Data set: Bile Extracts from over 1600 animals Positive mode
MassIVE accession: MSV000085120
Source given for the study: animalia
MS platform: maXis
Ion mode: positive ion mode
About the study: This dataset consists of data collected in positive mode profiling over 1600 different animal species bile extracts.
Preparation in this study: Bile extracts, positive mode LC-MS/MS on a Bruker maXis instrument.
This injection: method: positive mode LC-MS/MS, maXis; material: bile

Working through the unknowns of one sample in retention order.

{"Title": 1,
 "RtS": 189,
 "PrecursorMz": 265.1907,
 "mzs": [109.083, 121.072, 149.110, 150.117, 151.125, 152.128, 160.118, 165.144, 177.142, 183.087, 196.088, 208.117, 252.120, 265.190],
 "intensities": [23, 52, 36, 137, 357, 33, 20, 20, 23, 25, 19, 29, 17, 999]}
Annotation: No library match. Candidate ion formulas, none certain: C15H25N2O2+ (37% of fragment height); C13H30O3P+ (46% of fragment height). If right, neutral C15H24N2O2, [M+H]+. By mass alone: 151.125 C9H15N2+.

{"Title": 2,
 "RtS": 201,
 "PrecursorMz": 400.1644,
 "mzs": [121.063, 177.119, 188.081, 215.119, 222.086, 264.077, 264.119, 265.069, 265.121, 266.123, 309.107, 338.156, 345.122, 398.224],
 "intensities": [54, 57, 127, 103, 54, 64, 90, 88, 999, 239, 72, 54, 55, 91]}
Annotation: Ion C24H22N3O3+, likely [M+H]+ of C24H21N3O3; structure open. A better scan would help confirm this. Estimated probability 0.71.
Fragment ions: 345.122 C21H17N2O3+; 265.121 C18H17O2+; 264.077 C15H10N3O2+; 222.086 C10H12N3O3+; 215.119 C13H15N2O+; 188.081 C10H10N3O+; 121.063 C3H9N2O3+

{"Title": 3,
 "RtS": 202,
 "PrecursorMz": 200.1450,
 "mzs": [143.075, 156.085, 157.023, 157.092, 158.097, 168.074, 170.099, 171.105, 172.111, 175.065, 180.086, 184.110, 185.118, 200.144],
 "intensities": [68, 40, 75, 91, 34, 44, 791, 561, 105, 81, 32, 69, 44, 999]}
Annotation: Composition C14H18N+; not identified further. A better scan would help confirm this.

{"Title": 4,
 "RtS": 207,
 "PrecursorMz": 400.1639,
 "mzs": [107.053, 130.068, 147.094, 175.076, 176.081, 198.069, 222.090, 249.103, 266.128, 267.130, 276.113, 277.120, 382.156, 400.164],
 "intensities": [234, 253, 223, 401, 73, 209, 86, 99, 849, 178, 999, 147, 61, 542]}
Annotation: Ion C24H22N3O3+, likely [M+H]+ of C24H21N3O3; structure open. Estimated probability 0.74.
Fragment ions: 400.164 precursor; 382.156 C24H20N3O2+; 276.113 C17H14N3O+; 266.128 C16H16N3O+; 249.103 C16H13N2O+; 222.090 C15H12NO+; 175.076 C11H11O2+

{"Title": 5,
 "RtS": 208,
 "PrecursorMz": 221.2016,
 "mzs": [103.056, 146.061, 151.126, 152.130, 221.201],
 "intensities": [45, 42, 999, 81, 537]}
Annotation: Composition C14H25N2+; not identified further. A better scan would help confirm this. Some main peaks are unassigned, so the spectrum may be mixed.

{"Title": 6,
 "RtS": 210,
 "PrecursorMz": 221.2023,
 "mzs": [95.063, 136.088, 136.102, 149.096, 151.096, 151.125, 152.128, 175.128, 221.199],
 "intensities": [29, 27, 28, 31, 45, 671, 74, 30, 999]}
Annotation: Composition C14H25N2+; not identified further. A better scan would help confirm this.

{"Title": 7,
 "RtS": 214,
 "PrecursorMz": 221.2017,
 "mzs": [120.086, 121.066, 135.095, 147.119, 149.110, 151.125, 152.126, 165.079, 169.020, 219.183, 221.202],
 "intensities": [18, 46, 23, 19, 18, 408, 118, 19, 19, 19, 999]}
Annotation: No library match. Candidate ion formulas, none certain: C14H25N2+ (27% of fragment height). By mass alone: 151.125 C9H15N2+.

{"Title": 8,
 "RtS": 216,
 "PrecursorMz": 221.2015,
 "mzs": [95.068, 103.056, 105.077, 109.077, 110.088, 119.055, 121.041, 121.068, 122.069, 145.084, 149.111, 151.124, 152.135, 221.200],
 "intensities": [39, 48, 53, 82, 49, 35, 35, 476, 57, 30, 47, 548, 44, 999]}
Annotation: Composition C14H25N2+; not identified further. A better scan would help confirm this. Estimated probability 0.97.
Fragment ions: 221.200 precursor; 151.124 C9H15N2+; 109.077 C6H9N2+; 103.056 C8H7+

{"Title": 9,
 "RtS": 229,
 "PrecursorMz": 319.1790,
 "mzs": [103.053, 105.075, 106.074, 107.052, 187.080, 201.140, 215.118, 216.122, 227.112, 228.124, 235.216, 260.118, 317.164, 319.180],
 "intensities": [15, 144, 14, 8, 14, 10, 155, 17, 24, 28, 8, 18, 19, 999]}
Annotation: Ion formula probably C21H23N2O+.

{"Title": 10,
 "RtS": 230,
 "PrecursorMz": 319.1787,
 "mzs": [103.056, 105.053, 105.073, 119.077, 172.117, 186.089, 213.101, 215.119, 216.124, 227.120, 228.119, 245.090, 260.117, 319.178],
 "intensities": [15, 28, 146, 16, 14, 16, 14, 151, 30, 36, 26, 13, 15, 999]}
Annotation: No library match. Formula: undetermined. Mass differences fit C3H9NO2 to 228.119. By mass alone: 105.053 C4H9O3+.

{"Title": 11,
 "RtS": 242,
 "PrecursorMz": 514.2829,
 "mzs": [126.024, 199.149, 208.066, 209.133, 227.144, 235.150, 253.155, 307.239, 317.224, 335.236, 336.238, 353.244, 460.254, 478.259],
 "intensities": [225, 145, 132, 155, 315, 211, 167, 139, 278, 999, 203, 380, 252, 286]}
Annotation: [M+H]+ of C26H43NO7S; best candidate, uncertain: 7-oxo-taurodeoxycholate, CC(CCC(=O)NCCS(=O)(=O)O)C1CCC2C3C(=O)CC4CC(O)CCC4(C)C3CC(O)C12C. Likely class: Steroids and steroid derivatives. Estimated probability 0.70.
Chance of each structure for C26H43NO7S [M+H]+: 7-oxo-taurodeoxycholate, CC(CCC(=O)NCCS(=O)(=O)O)C1CCC2C3C(=O)CC4CC(O)CCC4(C)C3CC(O)C12C (0.70); something else (0.30)
Fragment ions: 478.259 C26H40NO5S+; 460.254 C26H38NO4S+; 353.244 C24H33O2+; 335.236 C24H31O+; 317.224 C24H29+; 209.133 C16H17+; 208.066 C7H14NO4S+; 199.149 C15H19+

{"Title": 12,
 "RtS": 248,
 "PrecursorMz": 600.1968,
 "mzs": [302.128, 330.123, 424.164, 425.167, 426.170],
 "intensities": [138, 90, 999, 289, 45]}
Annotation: Ion C32H30N3O9+, likely [M+H]+ of C32H29N3O9; structure open.

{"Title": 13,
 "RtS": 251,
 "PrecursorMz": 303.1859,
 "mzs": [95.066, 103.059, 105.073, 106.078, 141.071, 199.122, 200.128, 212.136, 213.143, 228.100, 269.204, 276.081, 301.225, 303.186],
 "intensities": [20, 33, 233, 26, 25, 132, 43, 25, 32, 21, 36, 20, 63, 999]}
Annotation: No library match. Candidate ion formulas, none certain: C18H27N2S+ (62% of fragment height). By mass alone: 141.071 C11H9+.

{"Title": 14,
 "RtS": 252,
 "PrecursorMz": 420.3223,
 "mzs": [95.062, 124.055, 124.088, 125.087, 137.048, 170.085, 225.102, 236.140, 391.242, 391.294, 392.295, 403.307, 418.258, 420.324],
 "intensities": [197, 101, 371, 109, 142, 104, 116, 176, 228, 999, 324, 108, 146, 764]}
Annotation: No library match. Candidate ion formulas, none certain: C24H42N3O3+ (58% of fragment height). Mass differences fit C2H4 to 392.295. By mass alone: 95.062 C5H7N2+.

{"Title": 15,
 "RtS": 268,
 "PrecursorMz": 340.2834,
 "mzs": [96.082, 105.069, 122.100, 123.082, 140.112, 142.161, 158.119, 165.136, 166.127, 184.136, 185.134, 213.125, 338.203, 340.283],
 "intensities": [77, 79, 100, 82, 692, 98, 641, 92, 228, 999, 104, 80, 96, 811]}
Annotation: Composition C20H38NO3+; not identified further. A better scan would help confirm this. Some main peaks are unassigned, so the spectrum may be mixed.

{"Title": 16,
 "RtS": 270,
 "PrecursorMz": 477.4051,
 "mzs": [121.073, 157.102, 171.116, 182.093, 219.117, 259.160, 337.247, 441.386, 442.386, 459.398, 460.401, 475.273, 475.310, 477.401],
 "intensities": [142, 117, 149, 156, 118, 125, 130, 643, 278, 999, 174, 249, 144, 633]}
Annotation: Ion C29H53N2O3+, likely [M+H]+ of C29H52N2O3; structure open. Likely class: Steroids and steroid derivatives. A better scan would help confirm this. Estimated probability 0.91.
Chance of each structure for C29H52N2O3 [M+H]+: CC(CCC(=O)NCCCCCN)C1CCC2C3CCC4CC(O)CCC4(C)C3CC(O)C12C (in silico) (0.10); something else (0.90)
Fragment ions: 477.401 precursor; 459.398 C29H51N2O2+; 441.386 C29H49N2O+; 337.247 C19H33N2O3+; 219.117 C17H15+; 171.116 C13H15+; 157.102 C12H13+

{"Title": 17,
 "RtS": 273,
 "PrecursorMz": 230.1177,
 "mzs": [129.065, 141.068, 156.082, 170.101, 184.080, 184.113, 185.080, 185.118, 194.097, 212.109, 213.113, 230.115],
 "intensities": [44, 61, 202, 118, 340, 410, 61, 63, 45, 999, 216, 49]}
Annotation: Composition C14H16NO2+; not identified further. A better scan would help confirm this. Estimated probability 0.97.
Fragment ions: 230.115 precursor; 212.109 C14H14NO+; 194.097 C14H12N+; 184.113 C13H14N+; 156.082 C11H10N+

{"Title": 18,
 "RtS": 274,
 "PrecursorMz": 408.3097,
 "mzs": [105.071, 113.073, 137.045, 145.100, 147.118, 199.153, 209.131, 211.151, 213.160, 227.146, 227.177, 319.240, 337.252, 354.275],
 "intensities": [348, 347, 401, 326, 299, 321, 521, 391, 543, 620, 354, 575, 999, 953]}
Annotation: Ion formula probably C24H42NO4+. A better scan would help confirm this. Some main peaks are unassigned, so the spectrum may be mixed.

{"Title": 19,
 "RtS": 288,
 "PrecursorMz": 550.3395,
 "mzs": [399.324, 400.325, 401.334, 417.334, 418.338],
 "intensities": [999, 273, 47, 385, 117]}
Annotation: Ion C27H52NO8S+, likely [M+NH4]+ of C27H48O8S; structure open.

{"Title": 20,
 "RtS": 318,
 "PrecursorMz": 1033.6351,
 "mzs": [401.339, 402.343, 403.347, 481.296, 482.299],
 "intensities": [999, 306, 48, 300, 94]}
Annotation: Ion formula probably C54H97O14S2+. Likely class: Steroids and steroid derivatives. Estimated probability 0.74.
Fragment ions: 401.339 C27H45O2+

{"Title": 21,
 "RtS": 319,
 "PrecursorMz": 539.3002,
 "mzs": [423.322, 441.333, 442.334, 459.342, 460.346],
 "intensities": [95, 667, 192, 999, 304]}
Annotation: Ion C27H48NaO7S+, likely [M+Na]+ of C27H48O7S; structure open. Likely class: Steroids and steroid derivatives. Estimated probability 0.87.
Fragment ions: 459.342 C27H48NaO4+; 441.333 C27H46NaO3+

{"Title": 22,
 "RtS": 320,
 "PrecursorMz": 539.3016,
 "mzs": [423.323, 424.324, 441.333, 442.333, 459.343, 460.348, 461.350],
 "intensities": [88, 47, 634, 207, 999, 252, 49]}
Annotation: Ion C27H48NaO7S+, likely [M+Na]+ of C27H48O7S; structure open. Likely class: Steroids and steroid derivatives. Estimated probability 0.87.
Fragment ions: 459.343 C27H48NaO4+; 441.333 C27H46NaO3+

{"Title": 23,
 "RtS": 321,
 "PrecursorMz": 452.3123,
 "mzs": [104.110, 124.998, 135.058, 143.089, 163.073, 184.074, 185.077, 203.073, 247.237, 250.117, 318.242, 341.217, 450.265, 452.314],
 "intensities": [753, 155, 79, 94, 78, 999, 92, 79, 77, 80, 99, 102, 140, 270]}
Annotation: Ion formula probably C22H47NO6P+.

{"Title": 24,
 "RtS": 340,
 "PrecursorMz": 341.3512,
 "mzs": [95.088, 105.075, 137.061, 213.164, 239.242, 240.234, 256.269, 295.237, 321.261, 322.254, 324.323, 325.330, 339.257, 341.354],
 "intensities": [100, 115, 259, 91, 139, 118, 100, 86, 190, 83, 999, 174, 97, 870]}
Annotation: Ion C21H45N2O+, likely [M+H]+ of C21H44N2O; structure open.

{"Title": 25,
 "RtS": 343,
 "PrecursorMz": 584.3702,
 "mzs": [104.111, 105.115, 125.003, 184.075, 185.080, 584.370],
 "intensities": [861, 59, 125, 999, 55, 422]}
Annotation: Tentatively the lipid LPC 23:5 (C31H54NO7P, [M+H]+). Estimated probability 0.52.

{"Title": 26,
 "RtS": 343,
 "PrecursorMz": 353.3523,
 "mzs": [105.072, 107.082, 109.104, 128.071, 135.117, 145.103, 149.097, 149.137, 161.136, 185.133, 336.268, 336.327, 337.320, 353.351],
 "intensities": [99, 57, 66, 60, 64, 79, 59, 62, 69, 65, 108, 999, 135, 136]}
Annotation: Ion C22H45N2O+, likely [M+H]+ of C22H44N2O; structure open. Estimated probability 0.80.
Fragment ions: 353.351 precursor; 337.320 C21H41N2O+; 336.327 C22H42NO+; 149.097 C10H13O+; 135.117 C10H15+

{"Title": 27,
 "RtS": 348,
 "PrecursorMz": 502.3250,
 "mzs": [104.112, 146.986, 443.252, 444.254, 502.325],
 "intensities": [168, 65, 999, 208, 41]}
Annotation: Ion C24H50NNaO6P+, likely [M+Na]+ of C24H50NO6P; structure open. Likely class: Glycerophospholipids. Estimated probability 0.98.
Fragment ions: 502.325 precursor; 443.252 C21H41NaO6P+; 146.986 C4H4O4P+

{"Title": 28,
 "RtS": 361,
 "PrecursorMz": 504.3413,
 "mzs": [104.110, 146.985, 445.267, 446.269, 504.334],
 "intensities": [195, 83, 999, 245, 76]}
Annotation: Tentatively the lipid LPC O-16:0 (C24H52NO6P, [M+Na]+). Estimated probability 0.61.
Fragment ions: 445.267 C21H43NaO6P+; 146.985 C4H4O4P+

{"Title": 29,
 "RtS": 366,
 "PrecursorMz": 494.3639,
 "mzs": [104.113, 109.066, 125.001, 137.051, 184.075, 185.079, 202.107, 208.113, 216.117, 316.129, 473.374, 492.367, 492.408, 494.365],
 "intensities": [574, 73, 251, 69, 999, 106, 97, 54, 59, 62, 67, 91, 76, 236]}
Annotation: Composition C25H53NO6P+; not identified further. A better scan would help confirm this.
